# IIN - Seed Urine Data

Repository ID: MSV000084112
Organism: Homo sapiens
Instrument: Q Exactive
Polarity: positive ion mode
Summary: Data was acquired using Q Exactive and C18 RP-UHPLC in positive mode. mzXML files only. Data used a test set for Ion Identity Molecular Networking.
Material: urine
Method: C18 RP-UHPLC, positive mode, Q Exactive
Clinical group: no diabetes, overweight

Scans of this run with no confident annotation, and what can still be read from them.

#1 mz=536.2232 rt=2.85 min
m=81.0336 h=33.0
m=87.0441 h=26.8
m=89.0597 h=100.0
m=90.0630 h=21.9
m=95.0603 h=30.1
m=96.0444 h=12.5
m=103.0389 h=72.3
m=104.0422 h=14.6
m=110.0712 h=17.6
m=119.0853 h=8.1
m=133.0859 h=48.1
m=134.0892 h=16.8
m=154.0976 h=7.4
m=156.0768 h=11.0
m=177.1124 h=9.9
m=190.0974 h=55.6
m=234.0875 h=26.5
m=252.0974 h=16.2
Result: Tentative composition C25H34N3O10+. This scan alone may not settle the call. (p = 0.80).
Assigned peaks: 81.0336: C5H5O+ | 87.0441: C4H7O2+ | 89.0597: C4H9O2+ | 95.0603: C5H7N2+ | 96.0444: C5H6NO+ | 103.0389: C4H7O3+ | 110.0712: C5H8N3+ | 119.0853: C9H11+ | 133.0859: C6H13O3+ | 154.0976: C7H12N3O+ | 156.0768: C6H10N3O2+ | 177.1124: C8H17O4+ | 190.0974: C10H12N3O+ | 234.0875: C11H12N3O3+ | 252.0974: C11H14N3O4+

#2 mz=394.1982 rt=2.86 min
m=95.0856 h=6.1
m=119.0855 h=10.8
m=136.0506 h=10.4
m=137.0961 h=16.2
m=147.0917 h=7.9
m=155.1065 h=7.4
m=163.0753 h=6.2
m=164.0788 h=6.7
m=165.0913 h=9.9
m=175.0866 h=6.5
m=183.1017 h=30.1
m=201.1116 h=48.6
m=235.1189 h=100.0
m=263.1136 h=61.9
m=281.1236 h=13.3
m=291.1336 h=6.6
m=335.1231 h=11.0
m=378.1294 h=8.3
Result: By mass alone: 155.1065 C9H15O2+, 147.0917 C9H11N2+, 137.0961 C9H13O+, 119.0855 C9H11+, 95.0856 C7H11+. No confident formula. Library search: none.

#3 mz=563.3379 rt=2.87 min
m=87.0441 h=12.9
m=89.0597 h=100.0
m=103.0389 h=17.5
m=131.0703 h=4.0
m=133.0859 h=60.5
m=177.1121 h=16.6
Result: Ion C23H51N2O13+, likely [M+NH4]+ of C23H47NO13; structure open. (p = 0.86).
Assigned peaks: 87.0441: C4H7O2+ | 89.0597: C4H9O2+ | 103.0389: C4H7O3+ | 133.0859: C6H13O3+ | 177.1121: C8H17O4+
Structure candidates for C23H47NO13 [M+NH4]+, most likely first: NC(=O)OCCOCCOCCOCCOCCOCCOCCOCCOCCOCCOCCO (in silico) 0.21 | none of these 0.79

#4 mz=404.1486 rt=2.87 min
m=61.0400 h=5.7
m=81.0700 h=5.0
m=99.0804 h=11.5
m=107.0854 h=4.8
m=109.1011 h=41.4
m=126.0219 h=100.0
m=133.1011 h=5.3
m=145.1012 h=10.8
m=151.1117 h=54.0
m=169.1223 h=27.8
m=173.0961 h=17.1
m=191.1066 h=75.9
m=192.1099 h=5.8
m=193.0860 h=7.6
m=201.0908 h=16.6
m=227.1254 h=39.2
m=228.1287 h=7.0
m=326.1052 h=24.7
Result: By mass alone: 169.1223 C10H17O2+, 151.1117 C10H15O+, 145.1012 C11H13+, 133.1011 C10H13+, 109.1011 C8H13+, 99.0804 C6H11O+. Ranked ion formulas (unconfirmed): C16H26N3O7S+ (score 0.35, explains 100%). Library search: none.

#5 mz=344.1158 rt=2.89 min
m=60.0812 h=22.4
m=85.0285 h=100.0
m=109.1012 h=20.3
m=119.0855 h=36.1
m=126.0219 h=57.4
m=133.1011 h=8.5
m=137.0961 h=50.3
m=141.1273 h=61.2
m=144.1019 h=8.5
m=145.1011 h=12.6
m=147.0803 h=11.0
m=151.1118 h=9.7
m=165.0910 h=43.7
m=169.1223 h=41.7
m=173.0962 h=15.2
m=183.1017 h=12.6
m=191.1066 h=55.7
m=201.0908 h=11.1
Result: Tentative composition C15H22NO6S+. (p = 0.60).
Assigned peaks: 60.0812: C3H10N+ | 85.0285: C4H5O2+ | 109.1012: C8H13+ | 119.0855: C9H11+ | 126.0219: C2H8NO3S+ | 133.1011: C10H13+ | 137.0961: C9H13O+ | 141.1273: C9H17O+ | 144.1019: C7H14NO2+ | 145.1011: C11H13+ | 147.0803: C10H11O+ | 151.1118: C10H15O+ | 165.0910: C10H13O2+ | 169.1223: C10H17O2+ | 173.0962: C12H13O+ | 183.1017: C10H15O3+ | 191.1066: C12H15O2+ | 201.0908: C13H13O2+
Structure candidates for C15H21NO6S [M+H]+, most likely first: Niazinin A, COC(=S)NCc1ccc(OC2OC(C)C(O)C(O)C2O)cc1 0.09 | CC(Cc1ccc(C(C)C(=O)NCCS(=O)(=O)O)cc1)C(=O)O (in silico) 0.05 | none of these 0.86

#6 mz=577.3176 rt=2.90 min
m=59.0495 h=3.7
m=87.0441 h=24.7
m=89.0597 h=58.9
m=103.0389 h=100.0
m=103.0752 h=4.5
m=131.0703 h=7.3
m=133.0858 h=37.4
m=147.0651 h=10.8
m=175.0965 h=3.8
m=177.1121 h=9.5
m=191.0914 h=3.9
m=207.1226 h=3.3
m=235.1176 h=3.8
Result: By mass alone: 133.0858 C6H13O3+, 131.0703 C6H11O3+, 103.0389 C4H7O3+, 89.0597 C4H9O2+, 87.0441 C4H7O2+. Often a marker: 133.0858 (polyethylene glycol unit), 89.0597 (polyethylene glycol unit); isomers are possible. Ranked ion formulas (unconfirmed): C35H45O7+ (score 0.10, explains 95%). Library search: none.

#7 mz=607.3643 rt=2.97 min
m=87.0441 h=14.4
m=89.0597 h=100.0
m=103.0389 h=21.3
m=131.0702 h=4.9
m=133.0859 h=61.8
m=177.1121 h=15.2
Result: Ion C25H55N2O14+, likely [M+NH4]+ of C25H51NO14; structure open. (p = 0.80).
Assigned peaks: 87.0441: C4H7O2+ | 89.0597: C4H9O2+ | 103.0389: C4H7O3+ | 131.0702: C6H11O3+ | 133.0859: C6H13O3+ | 177.1121: C8H17O4+
Structure candidates for C25H51NO14 [M+NH4]+, most likely first: NC(=O)OCCOCCOCCOCCOCCOCCOCCOCCOCCOCCOCCOCCO (in silico) 0.16 | none of these 0.84

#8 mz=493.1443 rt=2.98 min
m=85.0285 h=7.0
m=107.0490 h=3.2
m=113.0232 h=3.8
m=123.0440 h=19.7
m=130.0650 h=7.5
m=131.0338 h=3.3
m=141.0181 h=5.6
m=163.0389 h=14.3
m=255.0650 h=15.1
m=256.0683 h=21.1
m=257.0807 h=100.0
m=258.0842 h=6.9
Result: Ranked ion formulas (unconfirmed): C22H25N2O11+ (score 0.67, explains 97%). Top candidate: [M+H]+ of C22H24N2O11. Under C22H25N2O11+: fragments: 257.0807 C15H13O4+, 255.0650 C15H11O4+, 163.0389 C9H7O3+, 141.0181 C6H5O4+, 130.0650 C9H8N+, 123.0440 C7H7O2+, 85.0285 C4H5O2+. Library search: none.

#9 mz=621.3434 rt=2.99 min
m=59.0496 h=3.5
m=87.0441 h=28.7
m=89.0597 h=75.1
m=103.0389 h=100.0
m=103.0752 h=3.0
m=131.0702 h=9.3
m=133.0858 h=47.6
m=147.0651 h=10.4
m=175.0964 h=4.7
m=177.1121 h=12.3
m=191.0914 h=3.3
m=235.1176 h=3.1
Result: By mass alone: 133.0858 C6H13O3+, 131.0702 C6H11O3+, 103.0389 C4H7O3+, 89.0597 C4H9O2+, 87.0441 C4H7O2+. Often a marker: 133.0858 (polyethylene glycol unit), 89.0597 (polyethylene glycol unit); isomers are possible. Ranked ion formulas (unconfirmed): C37H49O8+ (score 0.15, explains 98%). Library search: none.

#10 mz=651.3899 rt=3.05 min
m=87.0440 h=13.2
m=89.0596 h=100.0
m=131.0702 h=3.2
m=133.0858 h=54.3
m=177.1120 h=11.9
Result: By mass alone: 133.0858 C6H13O3+, 89.0596 C4H9O2+, 87.0440 C4H7O2+. Often a marker: 133.0858 (polyethylene glycol unit), 89.0596 (polyethylene glycol unit); isomers are possible. Ranked ion formulas (unconfirmed): C39H55O8+ (score 0.26, explains 93%). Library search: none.

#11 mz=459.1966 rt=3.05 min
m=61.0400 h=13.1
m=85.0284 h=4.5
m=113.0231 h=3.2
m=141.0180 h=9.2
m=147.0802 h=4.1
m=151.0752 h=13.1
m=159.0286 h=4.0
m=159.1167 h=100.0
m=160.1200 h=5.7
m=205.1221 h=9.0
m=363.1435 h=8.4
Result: Tentative composition C20H31N2O10+. This scan alone may not settle the call. (p = 0.69).
Assigned peaks: 85.0284: C4H5O2+ | 141.0180: C6H5O4+ | 147.0802: C10H11O+ | 151.0752: C9H11O2+ | 159.0286: C6H7O5+ | 159.1167: C12H15+ | 205.1221: C13H17O2+ | 363.1435: C19H23O7+

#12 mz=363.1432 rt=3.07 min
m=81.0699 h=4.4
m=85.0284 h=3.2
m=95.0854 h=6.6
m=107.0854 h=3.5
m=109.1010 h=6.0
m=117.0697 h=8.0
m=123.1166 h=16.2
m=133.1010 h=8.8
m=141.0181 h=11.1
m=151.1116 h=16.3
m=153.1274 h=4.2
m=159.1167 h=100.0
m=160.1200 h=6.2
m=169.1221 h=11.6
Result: Tentative composition C19H23O7+. (p = 0.74).
Assigned peaks: 81.0699: C6H9+ | 95.0854: C7H11+ | 109.1010: C8H13+ | 117.0697: C9H9+ | 123.1166: C9H15+ | 133.1010: C10H13+ | 141.0181: C6H5O4+ | 151.1116: C10H15O+ | 153.1274: C10H17O+ | 159.1167: C12H15+ | 169.1221: C10H17O2+

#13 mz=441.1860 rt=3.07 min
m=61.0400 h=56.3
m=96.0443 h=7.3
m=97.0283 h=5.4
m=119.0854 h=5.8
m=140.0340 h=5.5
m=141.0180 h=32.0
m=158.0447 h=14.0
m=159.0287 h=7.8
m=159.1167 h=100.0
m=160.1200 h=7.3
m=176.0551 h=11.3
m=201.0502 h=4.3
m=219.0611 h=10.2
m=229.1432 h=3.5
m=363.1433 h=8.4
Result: Ranked ion formulas (unconfirmed): C20H29N2O9+ (score 0.60, explains 100%). Top candidate: [M+H]+ of C20H28N2O9. Under C20H29N2O9+: assigned ions: 363.1433 C19H23O7+, 219.0611 C7H11N2O6+, 201.0502 C7H9N2O5+, 176.0551 C6H10NO5+, 159.1167 C12H15+, 159.0287 C6H7O5+, 158.0447 C6H8NO4+, 141.0180 C6H5O4+, 140.0340 C6H6NO3+, 119.0854 C9H11+, 97.0283 C5H5O2+, 96.0443 C5H6NO+. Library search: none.

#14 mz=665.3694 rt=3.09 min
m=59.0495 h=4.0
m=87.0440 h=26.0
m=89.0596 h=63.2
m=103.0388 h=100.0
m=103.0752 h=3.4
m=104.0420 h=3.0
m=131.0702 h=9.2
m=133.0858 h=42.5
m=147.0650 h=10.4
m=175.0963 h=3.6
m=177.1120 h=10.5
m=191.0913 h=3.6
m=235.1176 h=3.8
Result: By mass alone: 133.0858 C6H13O3+, 131.0702 C6H11O3+, 103.0388 C4H7O3+, 89.0596 C4H9O2+, 87.0440 C4H7O2+. Often a marker: 133.0858 (polyethylene glycol unit), 89.0596 (polyethylene glycol unit); isomers are possible. Ranked ion formulas (unconfirmed): C39H53O9+ (score 0.25, explains 97%). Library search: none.

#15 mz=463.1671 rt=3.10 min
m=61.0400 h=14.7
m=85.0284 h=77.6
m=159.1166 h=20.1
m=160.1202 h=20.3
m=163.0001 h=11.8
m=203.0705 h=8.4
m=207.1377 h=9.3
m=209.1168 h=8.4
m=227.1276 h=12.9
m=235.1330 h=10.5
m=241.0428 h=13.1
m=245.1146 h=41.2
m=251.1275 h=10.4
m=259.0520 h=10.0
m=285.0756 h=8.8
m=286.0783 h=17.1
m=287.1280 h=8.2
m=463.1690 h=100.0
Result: By mass alone: 159.1166 C12H15+, 85.0284 C4H5O2+. No confident formula. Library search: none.

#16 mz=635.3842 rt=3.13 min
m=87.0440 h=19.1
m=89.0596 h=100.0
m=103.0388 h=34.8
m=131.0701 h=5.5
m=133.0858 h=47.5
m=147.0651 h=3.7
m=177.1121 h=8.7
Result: Likely HO-PEG14-OH, OCCOCCOCCOCCOCCOCCOCCOCCOCCOCCOCCOCCOCCOCCO (C28H58O15, [M+H]+). Likely class: Organooxygen compounds. (p = 0.82).
Assigned peaks: 87.0440: C4H7O2+ | 89.0596: C4H9O2+ from *CCOCCO | 103.0388: C4H7O3+ | 131.0701: C6H11O3+ | 133.0858: C6H13O3+ from *CCOCCOCCO | 177.1121: C8H17O4+ from *CCOCCOCCOCCO
Structure candidates for C28H58O15 [M+H]+, most likely first: HO-PEG14-OH, OCCOCCOCCOCCOCCOCCOCCOCCOCCOCCOCCOCCOCCOCCO 0.82 | none of these 0.18

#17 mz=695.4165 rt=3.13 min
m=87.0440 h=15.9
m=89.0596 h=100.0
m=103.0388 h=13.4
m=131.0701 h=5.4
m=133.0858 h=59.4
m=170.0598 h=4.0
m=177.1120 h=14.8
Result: By mass alone: 133.0858 C6H13O3+, 131.0701 C6H11O3+, 103.0388 C4H7O3+, 89.0596 C4H9O2+, 87.0440 C4H7O2+. Often a marker: 133.0858 (polyethylene glycol unit), 89.0596 (polyethylene glycol unit); isomers are possible. Ranked ion formulas (unconfirmed): C41H59O9+ (score 0.16, explains 90%). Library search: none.

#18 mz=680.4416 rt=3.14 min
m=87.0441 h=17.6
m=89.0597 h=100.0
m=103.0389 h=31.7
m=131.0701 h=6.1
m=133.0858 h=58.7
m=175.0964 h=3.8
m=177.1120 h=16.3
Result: Ion C30H66NO15+, likely [M+NH4]+ of C30H62O15; structure open. Likely class: Organooxygen compounds. (p = 0.86).
Assigned peaks: 87.0441: C4H7O2+ | 89.0597: C4H9O2+ | 103.0389: C4H7O3+ | 131.0701: C6H11O3+ | 133.0858: C6H13O3+ | 177.1120: C8H17O4+
Structure candidates for C30H62O15 [M+NH4]+, most likely first: CCOCCOCCOCCOCCOCCOCCOCCOCCOCCOCCOCCOCCOCCOCCO 0.43 | OCCOCCOCCOCCOCCOCCOCCCCOCCOCCOCCOCCOCCOCCOCCO 0.17 | none of these 0.40

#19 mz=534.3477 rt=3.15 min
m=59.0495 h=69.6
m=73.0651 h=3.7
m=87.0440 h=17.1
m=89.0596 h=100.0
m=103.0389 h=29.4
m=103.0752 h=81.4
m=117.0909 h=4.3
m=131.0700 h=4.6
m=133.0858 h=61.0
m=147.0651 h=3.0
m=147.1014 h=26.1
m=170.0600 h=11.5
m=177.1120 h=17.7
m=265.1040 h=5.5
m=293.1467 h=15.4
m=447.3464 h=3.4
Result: Likely COCCOCCOCCOCCOCCOCCOCCOCCOCCOCCOCCO (C23H48O12, [M+NH4]+). Likely class: Organooxygen compounds. (p = 0.72).
Assigned peaks: 59.0495: C3H7O+ | 87.0440: C4H7O2+ | 89.0596: C4H9O2+ | 103.0389: C4H7O3+ | 103.0752: C5H11O2+ from *CCOCCOC | 117.0909: C6H13O2+ | 131.0700: C6H11O3+ | 133.0858: C6H13O3+ | 147.1014: C7H15O3+ from *CCOCCOCCOC | 170.0600: C11H8NO+ | 177.1120: C8H17O4+
Structure candidates for C23H48O12 [M+NH4]+, most likely first: COCCOCCOCCOCCOCCOCCOCCOCCOCCOCCOCCO 0.72 | none of these 0.28

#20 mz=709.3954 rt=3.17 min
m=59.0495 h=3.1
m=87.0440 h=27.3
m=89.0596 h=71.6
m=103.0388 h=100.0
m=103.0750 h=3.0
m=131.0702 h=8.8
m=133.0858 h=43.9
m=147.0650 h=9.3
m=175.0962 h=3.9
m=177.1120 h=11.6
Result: By mass alone: 133.0858 C6H13O3+, 131.0702 C6H11O3+, 103.0388 C4H7O3+, 89.0596 C4H9O2+, 87.0440 C4H7O2+. Often a marker: 133.0858 (polyethylene glycol unit), 89.0596 (polyethylene glycol unit); isomers are possible. Ranked ion formulas (unconfirmed): C41H57O10+ (score 0.30, explains 98%). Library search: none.

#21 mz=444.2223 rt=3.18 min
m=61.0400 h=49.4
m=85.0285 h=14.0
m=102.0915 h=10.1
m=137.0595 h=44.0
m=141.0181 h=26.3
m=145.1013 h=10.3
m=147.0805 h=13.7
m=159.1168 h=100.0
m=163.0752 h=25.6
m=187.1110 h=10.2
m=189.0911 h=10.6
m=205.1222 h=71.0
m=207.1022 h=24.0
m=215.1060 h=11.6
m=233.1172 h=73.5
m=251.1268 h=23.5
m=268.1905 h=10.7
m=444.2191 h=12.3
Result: Ion C21H34NO9+, likely [M+NH4]+ of C21H30O9; structure open. This scan alone may not settle the call. (p = 0.81).
Assigned peaks: 85.0285: C4H5O2+ | 137.0595: C8H9O2+ | 141.0181: C6H5O4+ | 145.1013: C11H13+ | 147.0805: C10H11O+ | 159.1168: C12H15+ | 163.0752: C10H11O2+ | 187.1110: C13H15O+ | 189.0911: C12H13O2+ | 205.1222: C13H17O2+ | 207.1022: C12H15O3+ | 215.1060: C14H15O2+ | 233.1172: C14H17O3+ | 251.1268: C14H19O4+ | 268.1905: C15H26NO3+ | 444.2191: C21H34NO9+ precursor

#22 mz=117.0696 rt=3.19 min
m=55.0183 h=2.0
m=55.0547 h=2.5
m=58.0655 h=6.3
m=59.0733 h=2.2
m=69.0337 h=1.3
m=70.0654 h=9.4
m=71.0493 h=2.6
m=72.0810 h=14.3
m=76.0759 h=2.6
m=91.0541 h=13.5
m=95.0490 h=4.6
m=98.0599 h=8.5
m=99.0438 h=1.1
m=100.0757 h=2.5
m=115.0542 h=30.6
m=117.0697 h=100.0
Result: By mass alone: 115.0542 C9H7+, 91.0541 C7H7+, 55.0547 C4H7+. Often a marker: 91.0541 (benzyl or tropylium); isomers are possible. No confident formula. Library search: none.

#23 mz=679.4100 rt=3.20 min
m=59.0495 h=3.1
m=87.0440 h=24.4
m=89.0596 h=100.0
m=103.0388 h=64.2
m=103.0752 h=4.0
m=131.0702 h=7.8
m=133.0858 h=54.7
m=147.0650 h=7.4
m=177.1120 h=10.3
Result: Likely HO-PEG15-OH, OCCOCCOCCOCCOCCOCCOCCOCCOCCOCCOCCOCCOCCOCCOCCO (C30H62O16, [M+H]+). Likely class: Organooxygen compounds. (p = 0.83).
Assigned peaks: 87.0440: C4H7O2+ | 89.0596: C4H9O2+ from *CCOCCO | 103.0388: C4H7O3+ | 103.0752: C5H11O2+ | 131.0702: C6H11O3+ | 133.0858: C6H13O3+ from *CCOCCOCCO | 147.0650: C6H11O4+ | 177.1120: C8H17O4+ from *CCOCCOCCOCCO
Structure candidates for C30H62O16 [M+H]+, most likely first: HO-PEG15-OH, OCCOCCOCCOCCOCCOCCOCCOCCOCCOCCOCCOCCOCCOCCOCCO 0.83 | none of these 0.17

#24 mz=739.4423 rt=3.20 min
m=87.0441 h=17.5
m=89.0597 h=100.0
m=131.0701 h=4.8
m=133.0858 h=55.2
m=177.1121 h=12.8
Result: By mass alone: 133.0858 C6H13O3+, 89.0597 C4H9O2+, 87.0441 C4H7O2+. Often a marker: 133.0858 (polyethylene glycol unit), 89.0597 (polyethylene glycol unit); isomers are possible. Ranked ion formulas (unconfirmed): C43H63O10+ (score 0.33, explains 94%); C31H67N2O17+ (score 0.09, explains 91%). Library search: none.

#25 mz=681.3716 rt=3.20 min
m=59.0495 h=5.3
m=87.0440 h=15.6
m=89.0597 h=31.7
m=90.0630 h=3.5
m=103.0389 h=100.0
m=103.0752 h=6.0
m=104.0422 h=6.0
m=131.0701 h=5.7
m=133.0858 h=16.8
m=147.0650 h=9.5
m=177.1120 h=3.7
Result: By mass alone: 133.0858 C6H13O3+, 131.0701 C6H11O3+, 103.0752 C5H11O2+, 103.0389 C4H7O3+, 89.0597 C4H9O2+, 87.0440 C4H7O2+, 59.0495 C3H7O+. Often a marker: 133.0858 (polyethylene glycol unit), 89.0597 (polyethylene glycol unit); isomers are possible. Ranked ion formulas (unconfirmed): C32H57O15+ (score 0.16, explains 89%). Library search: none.
